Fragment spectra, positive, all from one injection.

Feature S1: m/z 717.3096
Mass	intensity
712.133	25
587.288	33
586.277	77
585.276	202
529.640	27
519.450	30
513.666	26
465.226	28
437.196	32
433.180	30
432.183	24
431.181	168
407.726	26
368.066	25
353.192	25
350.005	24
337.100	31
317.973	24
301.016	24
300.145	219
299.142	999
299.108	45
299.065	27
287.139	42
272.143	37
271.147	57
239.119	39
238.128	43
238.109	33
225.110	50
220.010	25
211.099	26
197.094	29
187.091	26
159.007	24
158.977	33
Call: Ion formula probably C38H45N4O10+. A better scan would help confirm this. Confidence 0.67. RT = 5.1 min.
Assigned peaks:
225.110 C7H17N2O6+
271.147 C16H19N2O2+
299.142 C17H19N2O3+
585.276 C33H37N4O6+
Candidates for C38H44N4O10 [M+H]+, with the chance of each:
C=CC1=C(C)C(=Cc2[nH]c(Cc3[nH]c(C=C4NC(=O)C(C)=C4C=C)c(C)c3CCC(=O)O)c(CCC(=O)OC3OCC(O)C(O)C3O)c2C)NC1=O 0.25
not listed 0.75

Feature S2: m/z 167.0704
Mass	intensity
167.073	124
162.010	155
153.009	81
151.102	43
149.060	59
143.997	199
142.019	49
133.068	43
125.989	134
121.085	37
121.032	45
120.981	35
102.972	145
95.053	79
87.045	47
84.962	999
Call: Ion formula probably C9H11O3+. Some main peaks are unassigned, so the spectrum may be mixed. RT = 5.0 min

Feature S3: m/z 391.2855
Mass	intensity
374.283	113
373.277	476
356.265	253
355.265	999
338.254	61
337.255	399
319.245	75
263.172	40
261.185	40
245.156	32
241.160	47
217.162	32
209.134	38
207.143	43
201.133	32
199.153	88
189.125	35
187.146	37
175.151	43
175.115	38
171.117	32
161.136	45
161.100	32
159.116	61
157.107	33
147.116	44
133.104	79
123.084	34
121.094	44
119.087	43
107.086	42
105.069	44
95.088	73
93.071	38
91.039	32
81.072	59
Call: [M+H-H2O]+ of C24H40O5; probably cholic acid, CC(CCC(=O)O)C1CCC2C3C(O)CC4CC(O)CCC4(C)C3CC(O)C12C or a near isomer. Confidence 0.72. RT = 4.9 min.
Assigned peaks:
81.072 C6H9+
95.088 C7H11+
107.086 C8H11+
119.087 C9H11+
133.104 C10H13+
175.151 C13H19+
261.185 C17H25O2+
319.245 C24H31+ (loss of H8O4)
337.255 C24H33O+ (loss of 3 H2O)
355.265 C24H35O2+ (loss of 2 H2O)
373.277 C24H37O3+ (loss of H2O)
Candidates, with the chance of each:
Apocholic acid, CC(CCC(=O)O)C1CCC2=C3CCC4CC(O)CCC4(C)C3CC(O)C21C as [M+H]+ 0.30
cholic acid, CC(CCC(=O)O)C1CCC2C3C(O)CC4CC(O)CCC4(C)C3CC(O)C12C as [M+H-H2O]+ 0.17
3a,7k-chenodeoxy-cholic-acid, CC(CCC(=O)O)C1CCC2C3C(=O)CC4CC(O)CCC4(C)C3CCC12C as [M+H]+ 0.08
3beta-Hydroxy-11-oxo-5beta-cholan-24-oic Acid, CC(CCC(=O)O)C1CCC2C3CCC4CC(O)CCC4(C)C3C(=O)CC12C as [M+H]+ 0.06
not listed 0.39

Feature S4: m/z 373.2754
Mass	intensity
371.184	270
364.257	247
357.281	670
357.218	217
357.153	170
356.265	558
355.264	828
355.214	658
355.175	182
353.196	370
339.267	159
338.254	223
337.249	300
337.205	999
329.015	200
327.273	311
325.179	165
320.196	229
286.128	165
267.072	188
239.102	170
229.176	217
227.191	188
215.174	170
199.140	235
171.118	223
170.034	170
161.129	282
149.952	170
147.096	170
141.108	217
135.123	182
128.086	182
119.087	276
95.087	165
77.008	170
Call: Ion formula probably C24H37O3+. RT = 4.9 min

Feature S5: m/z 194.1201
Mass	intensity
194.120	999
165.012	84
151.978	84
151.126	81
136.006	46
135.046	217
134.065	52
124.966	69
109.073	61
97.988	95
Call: Ion formula C11H16NO2+; adduct and structure open. A better scan would help confirm this. RT = 5.0 min

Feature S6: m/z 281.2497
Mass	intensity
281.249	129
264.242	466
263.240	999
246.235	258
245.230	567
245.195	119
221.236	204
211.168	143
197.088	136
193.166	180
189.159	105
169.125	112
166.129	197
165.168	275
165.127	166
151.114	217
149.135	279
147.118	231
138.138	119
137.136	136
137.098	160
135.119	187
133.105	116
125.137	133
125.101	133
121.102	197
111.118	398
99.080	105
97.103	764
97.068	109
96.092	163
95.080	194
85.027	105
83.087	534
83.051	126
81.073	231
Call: Tentatively the lipid FA 18:2 (C18H32O2, [M+H]+). Confidence 0.52. RT = 4.9 min.
Assigned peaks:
83.051 C5H7O+
83.087 C6H11+
97.103 C7H13+
99.080 C6H11O+
111.118 C8H15+
121.102 C9H13+
135.119 C10H15+
137.098 C9H13O+
147.118 C11H15+
149.135 C11H17+
151.114 C10H15O+
165.127 C11H17O+
169.125 C10H17O2+
245.230 C18H29+ (loss of 2 H2O)
263.240 C18H31O+ (loss of H2O)
281.249 precursor

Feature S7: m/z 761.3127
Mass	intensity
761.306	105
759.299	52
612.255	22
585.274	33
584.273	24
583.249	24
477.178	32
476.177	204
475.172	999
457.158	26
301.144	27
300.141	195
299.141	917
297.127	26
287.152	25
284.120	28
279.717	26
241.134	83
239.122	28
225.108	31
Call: Ion formula probably C39H45N4O12+. Confidence 0.69. RT = 5.1 min.
Assigned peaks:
241.134 C15H17N2O+
299.141 C17H19N2O3+
Candidates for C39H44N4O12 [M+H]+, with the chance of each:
Bilirubin glucuronide, C=CC1=C(C)C(=Cc2[nH]c(Cc3[nH]c(C=C4NC(=O)C(C)=C4C=C)c(C)c3CCC(=O)O)c(CCC(=O)OC3OC(C(=O)O)C(O)C(O)C3O)c2C)NC1=O 0.30
mono(glucosyluronic acid)bilirubin, C=CC1=C(C)C(=Cc2[nH]c(Cc3[nH]c(C=C4NC(=O)C(C)=C4C=C)c(C)c3CCC(=O)OC3OC(C(=O)O)C(O)C(O)C3O)c(CCC(=O)O)c2C)NC1=O 0.12
C=CC1=C(C)C(=Cc2[nH]c(Cc3[nH]c(C=C4NC(=O)C(C)=C4C=C)c(C)c3CCC(=O)O)c(CCC(=O)OC3C(O)OC(C(=O)O)C(O)C3O)c2C)NC1=O 0.08
not listed 0.50

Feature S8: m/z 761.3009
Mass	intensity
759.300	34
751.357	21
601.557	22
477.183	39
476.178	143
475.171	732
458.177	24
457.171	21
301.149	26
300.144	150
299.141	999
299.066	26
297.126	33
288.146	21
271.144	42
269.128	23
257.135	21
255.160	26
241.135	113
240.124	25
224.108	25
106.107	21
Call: Ion formula probably C39H45N4O12+. A better scan would help confirm this. Confidence 0.78. RT = 5.0 min.
Assigned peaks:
241.135 C15H17N2O+
299.141 C17H19N2O3+
Candidates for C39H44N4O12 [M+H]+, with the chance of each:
Bilirubin glucuronide, C=CC1=C(C)C(=Cc2[nH]c(Cc3[nH]c(C=C4NC(=O)C(C)=C4C=C)c(C)c3CCC(=O)O)c(CCC(=O)OC3OC(C(=O)O)C(O)C(O)C3O)c2C)NC1=O 0.17
mono(glucosyluronic acid)bilirubin, C=CC1=C(C)C(=Cc2[nH]c(Cc3[nH]c(C=C4NC(=O)C(C)=C4C=C)c(C)c3CCC(=O)OC3OC(C(=O)O)C(O)C(O)C3O)c(CCC(=O)O)c2C)NC1=O 0.10
C=CC1=C(C)C(=Cc2[nH]c(Cc3[nH]c(C=C4NC(=O)C(C)=C4C=C)c(C)c3CCC(=O)O)c(CCC(=O)OC3C(O)OC(C(=O)O)C(O)C3O)c2C)NC1=O 0.05
not listed 0.68

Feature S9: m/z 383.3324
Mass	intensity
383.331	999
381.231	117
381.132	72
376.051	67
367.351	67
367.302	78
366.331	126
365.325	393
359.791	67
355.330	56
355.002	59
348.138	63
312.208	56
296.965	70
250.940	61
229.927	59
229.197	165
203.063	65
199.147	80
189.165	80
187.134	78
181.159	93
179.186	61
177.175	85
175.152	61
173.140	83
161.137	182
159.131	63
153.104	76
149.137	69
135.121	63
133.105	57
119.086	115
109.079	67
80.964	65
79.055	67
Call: Ion formula probably C27H43O+. RT = 5.3 min

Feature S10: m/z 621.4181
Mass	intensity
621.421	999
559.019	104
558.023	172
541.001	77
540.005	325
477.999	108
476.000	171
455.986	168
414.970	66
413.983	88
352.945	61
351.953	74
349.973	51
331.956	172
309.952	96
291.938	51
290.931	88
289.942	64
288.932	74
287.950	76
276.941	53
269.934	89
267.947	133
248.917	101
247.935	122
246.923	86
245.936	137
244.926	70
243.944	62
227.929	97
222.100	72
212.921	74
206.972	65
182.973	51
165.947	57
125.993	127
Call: Ion formula C30H62NaO11+; adduct and structure open. This ion alone may not settle the call. Some main peaks are unassigned, so the spectrum may be mixed. RT = 4.9 min

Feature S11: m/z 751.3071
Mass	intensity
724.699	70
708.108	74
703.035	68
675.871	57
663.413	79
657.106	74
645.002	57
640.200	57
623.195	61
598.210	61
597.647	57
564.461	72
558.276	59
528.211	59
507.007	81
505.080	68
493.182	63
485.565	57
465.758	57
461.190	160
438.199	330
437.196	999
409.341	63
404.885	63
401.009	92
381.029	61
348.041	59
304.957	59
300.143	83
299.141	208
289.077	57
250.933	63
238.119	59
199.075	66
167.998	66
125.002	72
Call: Candidate ion formulas, none certain: C40H51N2O8S2+ 0.12. RT = 5.1 min

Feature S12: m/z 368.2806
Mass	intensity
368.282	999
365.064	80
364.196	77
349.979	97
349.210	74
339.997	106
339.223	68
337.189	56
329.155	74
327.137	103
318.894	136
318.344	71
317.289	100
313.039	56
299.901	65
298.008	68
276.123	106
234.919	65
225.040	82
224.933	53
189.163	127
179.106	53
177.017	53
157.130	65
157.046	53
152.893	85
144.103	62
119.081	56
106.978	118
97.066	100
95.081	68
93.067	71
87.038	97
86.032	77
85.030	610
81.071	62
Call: Ion formula probably C21H38NO4+. RT = 4.9 min

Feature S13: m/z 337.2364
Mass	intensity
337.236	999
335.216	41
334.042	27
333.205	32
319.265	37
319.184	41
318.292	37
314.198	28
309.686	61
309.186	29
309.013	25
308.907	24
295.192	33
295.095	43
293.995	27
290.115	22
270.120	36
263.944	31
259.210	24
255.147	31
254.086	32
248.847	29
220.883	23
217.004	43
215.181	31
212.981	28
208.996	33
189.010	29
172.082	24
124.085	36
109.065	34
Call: Ion formula probably C20H33O4+. A better scan would help confirm this. RT = 5.2 min

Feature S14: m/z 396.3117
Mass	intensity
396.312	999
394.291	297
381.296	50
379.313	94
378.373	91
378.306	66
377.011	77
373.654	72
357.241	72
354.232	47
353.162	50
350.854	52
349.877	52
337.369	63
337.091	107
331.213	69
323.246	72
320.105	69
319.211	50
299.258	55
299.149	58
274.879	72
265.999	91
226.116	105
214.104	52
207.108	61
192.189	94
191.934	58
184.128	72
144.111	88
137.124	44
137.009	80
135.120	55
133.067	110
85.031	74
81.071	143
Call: Ion formula probably C23H42NO4+. A better scan would help confirm this. RT = 5.4 min

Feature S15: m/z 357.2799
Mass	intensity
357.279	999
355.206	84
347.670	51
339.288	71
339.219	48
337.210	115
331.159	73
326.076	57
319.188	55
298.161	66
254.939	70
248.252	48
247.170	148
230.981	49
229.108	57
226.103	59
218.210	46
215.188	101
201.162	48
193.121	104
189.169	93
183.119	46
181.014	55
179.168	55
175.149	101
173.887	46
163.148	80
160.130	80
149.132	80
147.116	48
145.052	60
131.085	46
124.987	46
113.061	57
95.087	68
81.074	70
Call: Ion formula C24H37O2+; adduct and structure open. A better scan would help confirm this. RT = 5.0 min

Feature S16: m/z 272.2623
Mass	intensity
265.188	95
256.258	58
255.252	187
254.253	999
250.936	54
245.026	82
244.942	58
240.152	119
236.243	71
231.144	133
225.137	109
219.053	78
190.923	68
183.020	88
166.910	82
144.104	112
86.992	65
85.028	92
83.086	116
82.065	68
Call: Ion formula C16H34NO2+; adduct and structure open. A better scan would help confirm this. RT = 4.9 min

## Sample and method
Sample origin: Homo sapiens
MS platform: impact
Time: day 6
Method: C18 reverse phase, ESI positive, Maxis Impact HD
Material: feces
Clinical group: healthy
Extract: ethanol-water (9:1)
Data set: Malawi Legume Study
Keywords: Stool, metabolomics
MassIVE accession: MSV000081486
